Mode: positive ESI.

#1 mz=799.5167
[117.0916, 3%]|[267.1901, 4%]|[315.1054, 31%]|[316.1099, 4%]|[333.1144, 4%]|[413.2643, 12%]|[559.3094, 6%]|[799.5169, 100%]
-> Best ion formula, uncertain: C41H76NaO13+. Observed at 1075 s.
Assigned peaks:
  799.5169 = precursor
  333.1144 = C12H22NaO9+
  117.0916 = C6H13O2+

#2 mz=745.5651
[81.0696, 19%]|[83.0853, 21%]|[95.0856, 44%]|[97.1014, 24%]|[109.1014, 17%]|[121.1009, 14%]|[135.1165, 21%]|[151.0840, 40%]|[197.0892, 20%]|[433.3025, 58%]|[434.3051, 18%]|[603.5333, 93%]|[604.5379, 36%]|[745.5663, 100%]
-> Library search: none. Formula: undetermined. Fragments with one fitting formula: 135.1165 C10H15+, 121.1009 C9H13+, 109.1014 C8H13+, 97.1014 C7H13+, 95.0856 C7H11+, 83.0853 C6H11+, 81.0696 C6H9+. Observed at 1269 s.

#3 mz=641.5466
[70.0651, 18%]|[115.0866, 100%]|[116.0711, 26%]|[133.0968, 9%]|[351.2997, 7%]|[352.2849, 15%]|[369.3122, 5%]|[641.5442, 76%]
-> C37H73N2O6+; most likely C37H72N2O6 as [M+H]+. No structure assigned. Class: Carboxylic acids and derivatives. Observed at 1185 s.
Assigned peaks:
  641.5442 = precursor
  369.3122 = C21H41N2O3+
  352.2849 = C21H38NO3+
  351.2997 = C21H39N2O2+
  133.0968 = C5H13N2O2+
  116.0711 = C5H10NO2+
  115.0866 = C5H11N2O+
  70.0651 = C4H8N+

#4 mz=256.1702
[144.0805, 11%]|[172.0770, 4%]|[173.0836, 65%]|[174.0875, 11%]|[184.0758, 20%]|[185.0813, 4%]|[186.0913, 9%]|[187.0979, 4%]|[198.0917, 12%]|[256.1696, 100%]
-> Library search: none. Candidate ion formulas, none certain: C17H22NO+ (score 0.93, explains 77%). The first would be C17H21NO as [M+H]+. If C17H22NO+: main product ions: 198.0917 C13H12NO+, 186.0913 C12H12NO+, 184.0758 C12H10NO+, 144.0805 C10H10N+. Observed at 1345 s.

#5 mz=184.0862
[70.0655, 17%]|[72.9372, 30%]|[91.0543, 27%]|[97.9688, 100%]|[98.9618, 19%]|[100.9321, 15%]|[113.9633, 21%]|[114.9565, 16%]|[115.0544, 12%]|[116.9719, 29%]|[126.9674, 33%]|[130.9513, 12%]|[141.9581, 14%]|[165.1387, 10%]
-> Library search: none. Formula: undetermined. Fragments with one fitting formula: 115.0544 C9H7+, 91.0543 C7H7+. Possible markers: 91.0543 (benzyl or tropylium). Observed at 1389 s.

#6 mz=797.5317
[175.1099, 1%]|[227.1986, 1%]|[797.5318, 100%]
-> Best ion formula, uncertain: C42H79NaO10P+. Observed at 1154 s.
Assigned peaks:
  797.5318 = precursor
  175.1099 = C10H16NaO+

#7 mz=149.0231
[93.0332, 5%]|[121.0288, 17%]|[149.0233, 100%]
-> Ion formula C8H5O3+; adduct and structure open. Observed at 1070 s.
Assigned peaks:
  149.0233 = precursor
  121.0288 = C7H5O2+ loss of CO
  93.0332 = C6H5O+ loss of C2O2

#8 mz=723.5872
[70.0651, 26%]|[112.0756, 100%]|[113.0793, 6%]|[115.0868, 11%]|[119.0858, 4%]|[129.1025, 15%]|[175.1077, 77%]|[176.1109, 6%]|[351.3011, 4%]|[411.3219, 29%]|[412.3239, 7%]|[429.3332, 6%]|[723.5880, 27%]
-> Best ion formula, uncertain: C42H79N2O7+. Observed at 1219 s.
Assigned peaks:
  723.5880 = precursor
  429.3332 = C23H45N2O5+
  411.3219 = C23H43N2O4+
  351.3011 = C21H39N2O2+
  175.1077 = C7H15N2O3+
  129.1025 = C6H13N2O+
  119.0858 = C9H11+
  115.0868 = C5H11N2O+
  112.0756 = C6H10NO+
  70.0651 = C4H8N+

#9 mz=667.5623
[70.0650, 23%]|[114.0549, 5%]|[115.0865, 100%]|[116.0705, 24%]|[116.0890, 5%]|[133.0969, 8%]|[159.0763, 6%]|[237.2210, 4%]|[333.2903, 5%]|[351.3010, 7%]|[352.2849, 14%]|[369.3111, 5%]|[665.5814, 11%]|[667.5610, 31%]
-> C39H75N2O6+; most likely C39H74N2O6 as [M+H]+. No structure assigned. Class: Carboxylic acids and derivatives. Observed at 1198 s.
Possible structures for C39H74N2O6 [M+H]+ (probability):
  CCCCCCC=CCCCCCCCC(O)CC(=O)OC(CCCCCCCCCCCCC)CC(=O)NC(CCCN)C(=O)O (in silico): 0.11
  something else: 0.89
Assigned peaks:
  667.5610 = precursor
  369.3111 = C21H41N2O3+
  352.2849 = C21H38NO3+
  351.3010 = C21H39N2O2+
  333.2903 = C21H37N2O+
  237.2210 = C16H29O+
  159.0763 = C6H11N2O3+
  133.0969 = C5H13N2O2+
  116.0705 = C5H10NO2+
  115.0865 = C5H11N2O+
  114.0549 = C5H8NO2+
  70.0650 = C4H8N+

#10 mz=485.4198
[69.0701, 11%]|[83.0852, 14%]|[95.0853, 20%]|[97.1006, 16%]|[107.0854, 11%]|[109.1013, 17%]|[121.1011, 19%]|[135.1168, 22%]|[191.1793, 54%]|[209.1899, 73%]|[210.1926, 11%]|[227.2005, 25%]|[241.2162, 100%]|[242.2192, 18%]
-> Best ion formula, uncertain: C29H57O5+. Observed at 1074 s.
Assigned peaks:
  241.2162 = C15H29O2+
  227.2005 = C14H27O2+
  209.1899 = C14H25O+
  191.1793 = C14H23+
  135.1168 = C10H15+
  121.1011 = C9H13+
  109.1013 = C8H13+
  107.0854 = C8H11+
  97.1006 = C7H13+
  95.0853 = C7H11+
  83.0852 = C6H11+
  69.0701 = C5H9+

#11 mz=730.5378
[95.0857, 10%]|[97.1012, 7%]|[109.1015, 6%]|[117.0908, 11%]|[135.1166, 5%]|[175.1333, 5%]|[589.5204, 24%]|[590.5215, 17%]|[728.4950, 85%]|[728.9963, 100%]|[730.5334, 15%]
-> Best ion formula, uncertain: C40H77NO8P+. Much of the strong signal is not assigned to this ion. Observed at 1013 s.

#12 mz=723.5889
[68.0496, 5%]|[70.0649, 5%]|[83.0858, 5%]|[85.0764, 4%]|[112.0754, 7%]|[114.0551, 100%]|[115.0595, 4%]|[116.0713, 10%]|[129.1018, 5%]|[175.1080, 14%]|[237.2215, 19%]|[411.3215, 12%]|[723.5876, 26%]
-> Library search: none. Candidate ion formulas, none certain: C42H79N2O7+ (score 0.21, explains 93%). Fragments with one fitting formula: 116.0713 C5H10NO2+, 114.0551 C5H8NO2+, 83.0858 C6H11+, 70.0649 C4H8N+, 68.0496 C4H6N+. Observed at 1263 s.

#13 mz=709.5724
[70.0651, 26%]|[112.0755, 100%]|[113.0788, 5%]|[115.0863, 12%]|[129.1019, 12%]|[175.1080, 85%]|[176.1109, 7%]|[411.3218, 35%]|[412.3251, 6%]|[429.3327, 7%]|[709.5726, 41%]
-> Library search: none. Formula: undetermined. Fragments with one fitting formula: 115.0863 C5H11N2O+, 70.0651 C4H8N+. Possible markers: 70.0651 (proline immonium). Observed at 1177 s.

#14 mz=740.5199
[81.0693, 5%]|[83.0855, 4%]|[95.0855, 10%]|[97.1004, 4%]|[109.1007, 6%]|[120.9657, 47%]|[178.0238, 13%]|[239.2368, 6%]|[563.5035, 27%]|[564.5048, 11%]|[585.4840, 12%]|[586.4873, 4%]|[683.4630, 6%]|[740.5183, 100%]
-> Ion formula C39H76NNaO8P+; adduct and structure open. Class: Glycerophospholipids. Observed at 1037 s.
Assigned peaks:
  740.5183 = precursor
  683.4630 = C36H69NaO8P+ loss of C3H7N
  239.2368 = C16H31O+
  178.0238 = C3H10NNaO4P+
  109.1007 = C8H13+
  97.1004 = C7H13+
  95.0855 = C7H11+
  83.0855 = C6H11+
  81.0693 = C6H9+

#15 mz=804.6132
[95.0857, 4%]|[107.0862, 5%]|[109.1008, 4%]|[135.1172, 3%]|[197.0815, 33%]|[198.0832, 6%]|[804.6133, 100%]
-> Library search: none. Formula: undetermined. Fragments with one fitting formula: 135.1172 C10H15+, 109.1008 C8H13+, 107.0862 C8H11+, 95.0857 C7H11+. Observed at 1238 s.

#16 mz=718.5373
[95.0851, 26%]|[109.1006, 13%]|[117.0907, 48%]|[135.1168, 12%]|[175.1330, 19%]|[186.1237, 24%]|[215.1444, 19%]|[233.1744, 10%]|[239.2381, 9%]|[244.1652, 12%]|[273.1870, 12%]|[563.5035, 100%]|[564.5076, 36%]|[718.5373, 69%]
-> C39H77NO8P+; most likely C39H76NO8P as [M+H]+. No structure assigned. Class: Glycerophospholipids. Observed at 1017 s.
Possible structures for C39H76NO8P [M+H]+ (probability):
  CCCCCCCCC=CCCCCCCCC(=O)OCC(COP(=O)(O)OCCNC)OC(=O)CCCCCCCCCCCCCC: 0.07
  CCCCCCCCC=CCCCCCCCC(=O)OC(COC(=O)CCCCCCCCCCCCCC)COP(=O)(O)OCCNC: 0.04
  something else: 0.89
Assigned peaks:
  718.5373 = precursor
  563.5035 = C36H67O4+
  239.2381 = C16H31O+
  233.1744 = C12H25O4+
  175.1330 = C9H19O3+
  135.1168 = C10H15+
  117.0907 = C6H13O2+
  109.1006 = C8H13+
  95.0851 = C7H11+

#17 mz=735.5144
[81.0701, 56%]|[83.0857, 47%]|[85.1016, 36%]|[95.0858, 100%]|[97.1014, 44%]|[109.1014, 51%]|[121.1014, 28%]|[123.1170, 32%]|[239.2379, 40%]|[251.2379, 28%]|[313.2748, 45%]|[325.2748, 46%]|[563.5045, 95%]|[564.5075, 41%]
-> Best ion formula, uncertain: C39H76O10P+. Observed at 1065 s.
Assigned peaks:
  563.5045 = C36H67O4+
  325.2748 = C20H37O3+
  313.2748 = C19H37O3+
  251.2379 = C17H31O+
  239.2379 = C16H31O+
  123.1170 = C9H15+
  121.1014 = C9H13+
  109.1014 = C8H13+
  97.1014 = C7H13+
  95.0858 = C7H11+
  85.1016 = C6H13+
  83.0857 = C6H11+
  81.0701 = C6H9+

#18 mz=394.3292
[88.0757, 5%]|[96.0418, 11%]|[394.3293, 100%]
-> C22H45NNaO3+; most likely C22H45NO3 as [M+Na]+. No structure assigned. This ion alone may not settle the call. Observed at 1105 s.
Assigned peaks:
  394.3293 = precursor
  96.0418 = C3H7NNaO+
  88.0757 = C4H10NO+

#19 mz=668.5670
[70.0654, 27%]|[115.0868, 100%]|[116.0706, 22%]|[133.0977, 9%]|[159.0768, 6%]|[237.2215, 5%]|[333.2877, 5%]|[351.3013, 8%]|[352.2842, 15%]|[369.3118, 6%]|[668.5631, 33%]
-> C39H75N2O6+; most likely C39H74N2O6 as [M+H]+. No structure assigned. Class: Carboxylic acids and derivatives. What was isolated is the M+1 isotope of that ion. Observed at 1350 s.

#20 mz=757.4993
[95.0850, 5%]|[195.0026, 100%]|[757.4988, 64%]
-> C39H75NaO10P+; most likely C39H75O10P as [M+Na]+. No structure assigned. Class: Glycerophospholipids. Observed at 1141 s.
Assigned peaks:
  757.4988 = precursor
  195.0026 = C3H9NaO6P+
  95.0850 = C7H11+

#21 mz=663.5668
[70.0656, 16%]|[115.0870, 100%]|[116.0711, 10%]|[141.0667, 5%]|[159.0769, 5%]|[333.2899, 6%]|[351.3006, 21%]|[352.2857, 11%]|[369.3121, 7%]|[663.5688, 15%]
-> C40H75N2O5+; most likely C40H74N2O5 as [M+H]+. No structure assigned. Observed at 1301 s.
Possible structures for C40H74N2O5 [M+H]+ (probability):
  CCCCCCCC=CCCCCCCCC(=O)OC(C=CCCCCCCCC)CCCCCCC(=O)NC(CCCN)C(=O)O: 0.08
  CCCCCC=CCC=CCCCCCCCC(=O)OC(CCCCCCCC)CCCCCCCC(=O)NC(CCCN)C(=O)O: 0.04
  CCCCCC=CCC=CCCCCCCCCCCCC(=O)OC(CCCCCC)CCCCCC(=O)NC(CCCN)C(=O)O: 0.03
  something else: 0.85
Assigned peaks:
  663.5688 = precursor
  369.3121 = C21H41N2O3+
  352.2857 = C21H38NO3+
  351.3006 = C21H39N2O2+
  333.2899 = C21H37N2O+
  159.0769 = C6H11N2O3+
  141.0667 = C6H9N2O2+
  116.0711 = C5H10NO2+
  115.0870 = C5H11N2O+
  70.0656 = C4H8N+

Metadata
Source: Burkholderia
Instrument: impact
Strain: Burkholderia cenocepacia K56-2
Extract: ethyl acetate
Medium: LB
Time: 48 h
Data set: Burkholderia trimethoprim LB
MassIVE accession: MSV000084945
